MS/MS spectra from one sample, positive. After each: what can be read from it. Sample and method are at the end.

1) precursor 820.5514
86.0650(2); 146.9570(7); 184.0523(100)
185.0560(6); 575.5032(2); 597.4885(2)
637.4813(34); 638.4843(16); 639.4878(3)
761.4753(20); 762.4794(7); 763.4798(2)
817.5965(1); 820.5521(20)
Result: Tentative composition C46H79NO9P+. Confidence 0.51. Observed at 6.5 min.
Peaks: 761.4753: C43H70O9P+; 820.5521: C46H79NO9P+ (precursor)

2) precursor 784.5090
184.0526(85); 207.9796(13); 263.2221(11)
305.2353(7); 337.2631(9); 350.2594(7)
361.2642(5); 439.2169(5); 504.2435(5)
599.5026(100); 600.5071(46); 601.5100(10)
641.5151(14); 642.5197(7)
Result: A weak lead: PS 34:1, C40H76NO10P, [M+Na]+. This ion alone may not settle the call. Confidence 0.56. Observed at 9.2 min.
Peaks: 263.2221: C14H31O4+

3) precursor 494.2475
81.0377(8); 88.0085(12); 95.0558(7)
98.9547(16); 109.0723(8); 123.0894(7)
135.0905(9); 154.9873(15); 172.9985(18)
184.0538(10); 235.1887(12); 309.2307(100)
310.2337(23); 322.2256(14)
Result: Unknown. Observed at 4.4 min.

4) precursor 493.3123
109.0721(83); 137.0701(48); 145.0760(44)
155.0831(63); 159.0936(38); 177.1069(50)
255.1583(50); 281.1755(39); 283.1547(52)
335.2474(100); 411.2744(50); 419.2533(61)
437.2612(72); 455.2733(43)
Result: By mass alone: 145.0760 C9H9N2+. Observed at 4.1 min.

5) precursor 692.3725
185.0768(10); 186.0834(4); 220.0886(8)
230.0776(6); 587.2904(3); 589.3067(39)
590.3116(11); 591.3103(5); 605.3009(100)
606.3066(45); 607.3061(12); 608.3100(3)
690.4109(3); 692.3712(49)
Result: Tentative composition C42H50N3O6+. Confidence 0.81. Observed at 3.9 min.
Peaks: 185.0768: C4H13N2O6+; 230.0776: C8H12N3O5+; 589.3067: C38H41N2O4+; 605.3009: C38H41N2O5+; 692.3712: C42H50N3O6+ (precursor)

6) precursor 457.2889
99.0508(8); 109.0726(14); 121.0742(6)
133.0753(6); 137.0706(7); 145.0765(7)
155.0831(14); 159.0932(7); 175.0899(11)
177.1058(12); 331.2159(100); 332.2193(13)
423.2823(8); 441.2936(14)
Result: By mass alone: 145.0765 C9H9N2+, 133.0753 C8H9N2+. Observed at 4.0 min.

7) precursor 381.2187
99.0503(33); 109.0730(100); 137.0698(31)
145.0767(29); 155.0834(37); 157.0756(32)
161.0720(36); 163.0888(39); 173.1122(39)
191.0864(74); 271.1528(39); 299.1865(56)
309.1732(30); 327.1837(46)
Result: Tentative composition C23H29N2O3+. Observed at 3.9 min.

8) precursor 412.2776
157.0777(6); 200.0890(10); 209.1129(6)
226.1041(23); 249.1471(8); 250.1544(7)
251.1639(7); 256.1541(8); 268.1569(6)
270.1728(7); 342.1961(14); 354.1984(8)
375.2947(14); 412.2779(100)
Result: Unassigned. Observed at 5.7 min.

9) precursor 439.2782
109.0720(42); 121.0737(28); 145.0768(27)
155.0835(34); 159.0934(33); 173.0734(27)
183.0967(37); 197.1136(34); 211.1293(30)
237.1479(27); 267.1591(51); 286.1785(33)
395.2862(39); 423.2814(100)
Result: Mass differences fit CO2 to 395.2862. Observed at 4.0 min.

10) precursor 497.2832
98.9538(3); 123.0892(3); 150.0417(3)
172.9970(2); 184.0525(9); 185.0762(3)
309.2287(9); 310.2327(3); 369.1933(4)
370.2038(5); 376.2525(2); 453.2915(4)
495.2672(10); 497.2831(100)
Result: Mass differences fit CO2 to 453.2915. Observed at 4.4 min.

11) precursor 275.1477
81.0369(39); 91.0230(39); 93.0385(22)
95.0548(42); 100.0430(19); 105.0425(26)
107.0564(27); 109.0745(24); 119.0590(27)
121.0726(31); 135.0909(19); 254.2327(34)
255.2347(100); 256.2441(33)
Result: By mass alone: 135.0909 C8H11N2+. Observed at 4.3 min.

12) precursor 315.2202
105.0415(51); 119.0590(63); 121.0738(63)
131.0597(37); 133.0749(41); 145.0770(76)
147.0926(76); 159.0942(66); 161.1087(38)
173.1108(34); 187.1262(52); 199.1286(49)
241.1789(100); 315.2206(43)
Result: Unassigned. Observed at 4.5 min.

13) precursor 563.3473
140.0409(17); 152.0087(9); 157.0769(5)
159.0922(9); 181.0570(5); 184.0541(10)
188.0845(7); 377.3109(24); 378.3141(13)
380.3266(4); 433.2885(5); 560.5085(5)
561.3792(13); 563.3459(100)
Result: Not annotated. Observed at 5.9 min.

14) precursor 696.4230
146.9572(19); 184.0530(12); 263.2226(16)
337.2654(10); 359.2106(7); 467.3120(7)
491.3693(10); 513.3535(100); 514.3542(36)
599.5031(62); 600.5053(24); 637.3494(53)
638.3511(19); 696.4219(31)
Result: Mass differences fit C3H9N to 637.3494. Observed at 5.5 min.

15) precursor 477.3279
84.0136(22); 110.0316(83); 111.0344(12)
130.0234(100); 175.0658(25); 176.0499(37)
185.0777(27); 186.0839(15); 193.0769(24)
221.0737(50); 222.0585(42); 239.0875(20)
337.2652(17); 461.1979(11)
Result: No confident match or formula. Observed at 5.5 min.

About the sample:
Organism: Chlorophyllum brunneum
Mass spectrometer: impact HD
Study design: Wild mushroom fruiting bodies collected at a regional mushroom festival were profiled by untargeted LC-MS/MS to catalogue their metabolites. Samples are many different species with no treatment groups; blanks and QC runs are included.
This injection: extract: methanol; material: mushroom fruiting body tissue; setting: wild collected, mushroom festival, rural
Project: Mount Pisgah Mushrooms 2019 Samples
Tags: Mushrooms, Mount Pisgah
